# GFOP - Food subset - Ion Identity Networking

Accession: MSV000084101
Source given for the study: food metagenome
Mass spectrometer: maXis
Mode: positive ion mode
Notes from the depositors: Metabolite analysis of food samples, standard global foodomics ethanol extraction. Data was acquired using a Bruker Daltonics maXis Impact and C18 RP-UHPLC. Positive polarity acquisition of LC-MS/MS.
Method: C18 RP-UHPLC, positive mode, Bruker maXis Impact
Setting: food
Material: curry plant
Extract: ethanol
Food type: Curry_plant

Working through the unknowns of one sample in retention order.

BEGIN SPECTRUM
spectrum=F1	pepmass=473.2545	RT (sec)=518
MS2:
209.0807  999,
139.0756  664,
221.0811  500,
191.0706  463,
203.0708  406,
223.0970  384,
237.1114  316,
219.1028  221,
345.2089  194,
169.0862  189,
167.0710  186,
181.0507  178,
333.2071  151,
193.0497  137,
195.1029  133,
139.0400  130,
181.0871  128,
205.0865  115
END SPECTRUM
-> Likely formula C27H36O7 ([M+H]+, ion C27H37O7+).
Assigned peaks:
139.0400 C7H7O3+
139.0756 C8H11O2+
169.0862 C9H13O3+
181.0507 C9H9O4+
181.0871 C10H13O3+
191.0706 C11H11O3+
193.0497 C10H9O4+
195.1029 C11H15O3+
203.0708 C12H11O3+
205.0865 C12H13O3+
209.0807 C11H13O4+
219.1028 C13H15O3+
221.0811 C12H13O4+
223.0970 C12H15O4+
237.1114 C13H17O4+
333.2071 C20H29O4+ (loss of C7H8O3)

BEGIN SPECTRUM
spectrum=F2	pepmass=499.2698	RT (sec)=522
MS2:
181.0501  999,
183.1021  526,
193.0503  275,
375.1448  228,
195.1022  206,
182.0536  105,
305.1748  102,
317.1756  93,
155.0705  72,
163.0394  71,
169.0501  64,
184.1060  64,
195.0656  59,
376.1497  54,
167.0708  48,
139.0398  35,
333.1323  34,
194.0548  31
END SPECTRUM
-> [M+H]+ of C29H38O7; a weak lead is CCc1oc(=O)c(Cc2c(O)c(CC=C(C)CCC=C(C)C)c(O)c(C(=O)C(C)C)c2O)c(O)c1C or something close to it. Likely class: Prenol lipids.
Assigned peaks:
163.0394 C9H7O3+
169.0501 C8H9O4+
181.0501 C9H9O4+
183.1021 C10H15O3+
193.0503 C10H9O4+
195.0656 C10H11O4+
195.1022 C11H15O3+
305.1748 C18H25O4+ (loss of C11H14O3)
317.1756 C19H25O4+ (loss of C10H14O3)
375.1448 C20H23O7+ (loss of C9H16)

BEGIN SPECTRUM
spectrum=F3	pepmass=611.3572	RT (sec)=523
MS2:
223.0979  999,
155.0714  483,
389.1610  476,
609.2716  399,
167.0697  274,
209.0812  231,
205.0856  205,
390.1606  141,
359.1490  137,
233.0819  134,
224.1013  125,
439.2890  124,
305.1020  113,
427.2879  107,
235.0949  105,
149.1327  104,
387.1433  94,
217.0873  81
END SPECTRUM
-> Best ion formula, uncertain: C36H51O8+.
Assigned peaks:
149.1327 C11H17+
205.0856 C12H13O3+
209.0812 C11H13O4+
217.0873 C13H13O3+
223.0979 C12H15O4+
233.0819 C13H13O4+
305.1020 C16H17O6+
359.1490 C20H23O6+
387.1433 C21H23O7+
389.1610 C21H25O7+

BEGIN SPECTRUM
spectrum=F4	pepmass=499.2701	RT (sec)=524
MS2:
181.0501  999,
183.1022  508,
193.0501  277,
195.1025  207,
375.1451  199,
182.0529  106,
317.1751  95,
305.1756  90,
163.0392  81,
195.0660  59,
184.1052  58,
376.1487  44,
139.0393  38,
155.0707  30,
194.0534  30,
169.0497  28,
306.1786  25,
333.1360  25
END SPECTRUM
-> [M+H]+ of C29H38O7; a weak lead is CCc1oc(=O)c(Cc2c(O)c(CC=C(C)CCC=C(C)C)c(O)c(C(=O)C(C)C)c2O)c(O)c1C or something close to it. Likely class: Prenol lipids.
Assigned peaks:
163.0392 C9H7O3+
181.0501 C9H9O4+
183.1022 C10H15O3+
193.0501 C10H9O4+
195.0660 C10H11O4+
195.1025 C11H15O3+
305.1756 C18H25O4+ (loss of C11H14O3)
317.1751 C19H25O4+ (loss of C10H14O3)
375.1451 C20H23O7+ (loss of C9H16)

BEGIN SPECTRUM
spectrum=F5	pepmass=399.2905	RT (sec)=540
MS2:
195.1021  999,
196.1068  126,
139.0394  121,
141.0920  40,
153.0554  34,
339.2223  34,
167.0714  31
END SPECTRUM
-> Best ion formula, uncertain: C26H39O3+.
Assigned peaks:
139.0394 C7H7O3+
141.0920 C8H13O2+
195.1021 C11H15O3+

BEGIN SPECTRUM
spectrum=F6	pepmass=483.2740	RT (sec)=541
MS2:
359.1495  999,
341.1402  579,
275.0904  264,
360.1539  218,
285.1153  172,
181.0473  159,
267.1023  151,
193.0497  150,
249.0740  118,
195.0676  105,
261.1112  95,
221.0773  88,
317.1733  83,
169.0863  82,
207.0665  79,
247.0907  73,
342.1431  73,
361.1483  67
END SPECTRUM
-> Best ion formula, uncertain: C29H39O6+.
Assigned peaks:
169.0863 C9H13O3+
193.0497 C10H9O4+
207.0665 C11H11O4+
261.1112 C15H17O4+
267.1023 C17H15O3+
275.0904 C15H15O5+
341.1402 C20H21O5+ (loss of C9H18O)
359.1495 C20H23O6+ (loss of C9H16)

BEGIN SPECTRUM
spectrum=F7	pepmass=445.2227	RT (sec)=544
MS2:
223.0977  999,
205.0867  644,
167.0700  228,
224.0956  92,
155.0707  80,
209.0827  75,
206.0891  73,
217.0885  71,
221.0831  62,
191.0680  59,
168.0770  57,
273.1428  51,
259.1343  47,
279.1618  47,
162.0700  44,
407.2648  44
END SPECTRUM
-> Likely formula C25H32O7 ([M+H]+, ion C25H33O7+).
Assigned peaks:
205.0867 C12H13O3+
223.0977 C12H15O4+
259.1343 C16H19O3+ (loss of C9H14O4)

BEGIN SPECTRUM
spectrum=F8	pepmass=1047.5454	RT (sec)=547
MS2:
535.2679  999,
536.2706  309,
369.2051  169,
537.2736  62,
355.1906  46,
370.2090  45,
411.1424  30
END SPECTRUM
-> Ion formula C60H80NaO14+; adduct and structure open. This ion alone may not settle the call. Some main peaks are unassigned, so the spectrum may be mixed.
